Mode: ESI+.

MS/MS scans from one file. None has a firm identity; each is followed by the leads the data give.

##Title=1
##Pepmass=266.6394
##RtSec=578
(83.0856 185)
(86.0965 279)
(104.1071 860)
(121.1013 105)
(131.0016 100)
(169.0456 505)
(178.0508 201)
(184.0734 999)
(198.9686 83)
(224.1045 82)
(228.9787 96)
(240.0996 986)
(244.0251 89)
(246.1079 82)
Unassigned.

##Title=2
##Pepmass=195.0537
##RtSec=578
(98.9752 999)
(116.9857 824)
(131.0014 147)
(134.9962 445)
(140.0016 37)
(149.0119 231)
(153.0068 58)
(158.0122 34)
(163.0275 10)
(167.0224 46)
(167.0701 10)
Probably not a sample metabolite as such: calcium adduct ion, CaC5H15O5+.

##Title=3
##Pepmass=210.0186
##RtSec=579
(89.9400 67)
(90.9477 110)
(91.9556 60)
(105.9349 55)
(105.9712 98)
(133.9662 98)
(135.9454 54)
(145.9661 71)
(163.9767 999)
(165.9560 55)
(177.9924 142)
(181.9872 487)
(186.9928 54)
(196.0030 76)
Reads as inorganic or metal-containing ion.

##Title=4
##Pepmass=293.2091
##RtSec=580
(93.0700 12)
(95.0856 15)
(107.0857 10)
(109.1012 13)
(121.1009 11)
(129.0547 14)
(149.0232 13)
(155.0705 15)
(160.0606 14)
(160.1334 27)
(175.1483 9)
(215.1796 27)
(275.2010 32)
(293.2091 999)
Small ions: 160.1334 C8H18NO2+, 129.0547 C6H9O3+, 121.1009 C9H13+, 109.1012 C8H13+, 95.0856 C7H11+, 93.0700 C7H9+.

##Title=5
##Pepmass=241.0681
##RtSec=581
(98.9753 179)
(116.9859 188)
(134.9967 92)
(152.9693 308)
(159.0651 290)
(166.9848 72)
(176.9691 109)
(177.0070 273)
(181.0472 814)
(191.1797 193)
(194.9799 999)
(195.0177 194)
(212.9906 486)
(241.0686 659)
The ion is C9H14NaO6+. Some main peaks are unassigned, so the spectrum may be mixed.

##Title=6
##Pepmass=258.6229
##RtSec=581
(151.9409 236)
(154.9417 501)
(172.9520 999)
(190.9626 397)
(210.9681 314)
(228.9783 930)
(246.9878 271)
Reads as inorganic or metal-containing ion.

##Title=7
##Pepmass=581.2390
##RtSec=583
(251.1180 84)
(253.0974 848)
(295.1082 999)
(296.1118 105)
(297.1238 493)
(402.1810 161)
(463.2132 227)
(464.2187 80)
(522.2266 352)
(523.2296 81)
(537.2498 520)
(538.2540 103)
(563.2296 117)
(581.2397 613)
Likely formula C33H32N4O6 ([M+H]+, ion C33H33N4O6+). Class: Tetrapyrroles and derivatives.
Peak formulas, by exact mass: 581.2397 C33H33N4O6+ (precursor); 563.2296 C33H31N4O5+ loss of H2O; 537.2498 C32H33N4O4+ loss of CO2; 402.1810 C24H24N3O3+; 297.1238 C17H17N2O3+; 295.1082 C17H15N2O3+; 253.0974 C15H13N2O2+; 251.1180 C16H15N2O+

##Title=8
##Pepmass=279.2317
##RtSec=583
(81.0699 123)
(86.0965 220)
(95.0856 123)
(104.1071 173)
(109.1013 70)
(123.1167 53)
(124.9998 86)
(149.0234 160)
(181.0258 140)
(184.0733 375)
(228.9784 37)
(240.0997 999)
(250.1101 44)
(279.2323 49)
Small ions: 123.1167 C9H15+, 109.1013 C8H13+, 95.0856 C7H11+, 86.0965 C5H12N+, 81.0699 C6H9+.
